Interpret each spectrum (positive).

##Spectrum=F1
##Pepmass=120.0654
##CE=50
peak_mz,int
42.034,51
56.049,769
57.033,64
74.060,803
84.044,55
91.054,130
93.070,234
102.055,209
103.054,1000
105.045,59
Ion formula C4H10NO3+; adduct and structure open. It comes off at 17.8 min.
Peaks: m/z 42.034 C2H4N+ (loss of C2H6O3) | m/z 56.049 C3H6N+ (loss of CH2O2 + H2O) | m/z 57.033 C3H5O+ (loss of CH5NO2) | m/z 74.060 C3H8NO+ (loss of CH2O2) | m/z 84.044 C4H6NO+ (loss of 2 H2O) | m/z 102.055 C4H8NO2+ (loss of H2O)

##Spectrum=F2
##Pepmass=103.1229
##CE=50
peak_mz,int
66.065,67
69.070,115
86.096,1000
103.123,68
Ion C5H15N2+, likely [M+H]+ of C5H14N2; structure open. Likely class: Organonitrogen compounds. It comes off at 17.8 min.
Peaks: m/z 86.096 C5H12N+ (loss of NH3) | m/z 103.123 C5H15N2+ precursor
Candidates for C5H14N2 [M+H]+, with the chance of each: Cadaverine, NCCCCCN, p=0.37 | N'-methyl-N'-propan-2-ylmethanediamine, CC(C)N(C)CN, p=0.14 | 2-methylbutane-1,1-diamine, CCC(C)C(N)N, p=0.07 | Dimethylaminopropylamine, CN(C)CCCN, p=0.06 | not listed, p=0.36

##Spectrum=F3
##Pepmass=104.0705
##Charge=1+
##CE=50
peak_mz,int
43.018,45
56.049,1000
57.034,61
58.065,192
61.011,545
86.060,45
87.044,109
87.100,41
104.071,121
Ion C4H10NO2+, likely [M+H]+ of C4H9NO2; structure open. It comes off at 17.8 min.
Peaks: m/z 43.018 C2H3O+ (loss of C2H7NO) | m/z 56.049 C3H6N+ (loss of CH4O2) | m/z 57.034 C3H5O+ (loss of CH5NO) | m/z 58.065 C3H8N+ (loss of CH2O2) | m/z 86.060 C4H8NO+ (loss of H2O) | m/z 87.044 C4H7O2+ (loss of NH3) | m/z 104.071 C4H10NO2+ precursor
Candidates for C4H9NO2 [M+H]+, with the chance of each: (3-aminooxetan-3-yl)methanol, NC1(CO)COC1, p=0.11 | not listed, p=0.89

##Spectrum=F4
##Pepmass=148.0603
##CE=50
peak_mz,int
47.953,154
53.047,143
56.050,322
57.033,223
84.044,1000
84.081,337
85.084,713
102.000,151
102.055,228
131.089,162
[M+H]+ of C5H9NO4, probably glutamic acid, NC(CCC(=O)O)C(=O)O. Likely class: Carboxylic acids and derivatives. The spectrum may be mixed. It comes off at 17.8 min.
Peaks: m/z 56.050 C3H6N+ (loss of C2H4O4) | m/z 57.033 C3H5O+ (loss of C2H5NO3) | m/z 84.044 C4H6NO+ (loss of CH2O2 + H2O) | m/z 102.055 C4H8NO2+ (loss of CH2O2)
Candidates for C5H9NO4 [M+H]+, with the chance of each: glutamic acid, NC(CCC(=O)O)C(=O)O, p=0.89 | not listed, p=0.11

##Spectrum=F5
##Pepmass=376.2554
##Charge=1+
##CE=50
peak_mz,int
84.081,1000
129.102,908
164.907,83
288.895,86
Ion formula probably C16H34N5O5+. It comes off at 17.8 min.
Peaks: m/z 84.081 C5H10N+ | m/z 129.102 C6H13N2O+
Candidates for C16H33N5O5 [M+H]+, with the chance of each: Lys-Lys-Thr, CC(O)C(NC(=O)C(CCCCN)NC(=O)C(N)CCCCN)C(=O)O, p=0.11 | threonyllysyllysine, CC(O)C(N)C(=O)NC(CCCCN)C(=O)NC(CCCCN)C(=O)O, p=0.06 | lysylthreonyllysine, CC(O)C(NC(=O)C(N)CCCCN)C(=O)NC(CCCCN)C(=O)O, p=0.04 | not listed, p=0.79

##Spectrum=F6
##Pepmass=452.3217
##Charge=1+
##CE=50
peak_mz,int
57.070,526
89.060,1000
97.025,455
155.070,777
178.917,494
[M+NH4]+ of C22H42O8; probably Bis[2-(2-butoxyethoxy)ethyl] hexandioate, CCCCOCCOCCOC(=O)CCCCC(=O)OCCOCCOCCCC or a near isomer. It comes off at 17.8 min.
Peaks: m/z 57.070 C4H9+ | m/z 89.060 C4H9O2+ | m/z 155.070 C8H11O3+
Candidates for C22H42O8 [M+NH4]+, with the chance of each: Bis[2-(2-butoxyethoxy)ethyl] hexandioate, CCCCOCCOCCOC(=O)CCCCC(=O)OCCOCCOCCCC, p=0.46 | CCCCCCCCCCCC(=O)OCC(O)C1OCC(OCCO)C1OCCO, p=0.05 | not listed, p=0.49

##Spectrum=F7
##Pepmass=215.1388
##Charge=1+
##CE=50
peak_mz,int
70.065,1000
[M+H]+ of C10H18N2O3; probably H-Pro-Val-OH, CC(C)C(NC(=O)C1CCCN1)C(=O)O or a near isomer. It comes off at 17.8 min.
Peaks: m/z 70.065 C4H8N+
Candidates for C10H18N2O3 [M+H]+, with the chance of each: H-Pro-Val-OH, CC(C)C(NC(=O)C1CCCN1)C(=O)O, p=0.78 | not listed, p=0.22

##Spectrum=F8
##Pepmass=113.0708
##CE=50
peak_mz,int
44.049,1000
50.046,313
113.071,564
Ion C5H9N2O+, likely [M+H]+ of C5H8N2O; structure open. A better scan would help confirm this. It comes off at 17.8 min.
Peaks: m/z 44.049 C2H6N+ (loss of C3H3NO) | m/z 113.071 C5H9N2O+ precursor
Candidates for C5H8N2O [M+H]+, with the chance of each: 2,4-dimethyl-1,2-dihydroimidazol-5-one, CC1=NC(C)NC1=O, p=0.21 | 1,2-dimethylimidazol-4-ol, Cc1nc(O)cn1C, p=0.06 | not listed, p=0.73

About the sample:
MS platform: Thermo Orbitrap Exploris 240
Run type: pooled QC
Run details: material: Bacterial cells
Data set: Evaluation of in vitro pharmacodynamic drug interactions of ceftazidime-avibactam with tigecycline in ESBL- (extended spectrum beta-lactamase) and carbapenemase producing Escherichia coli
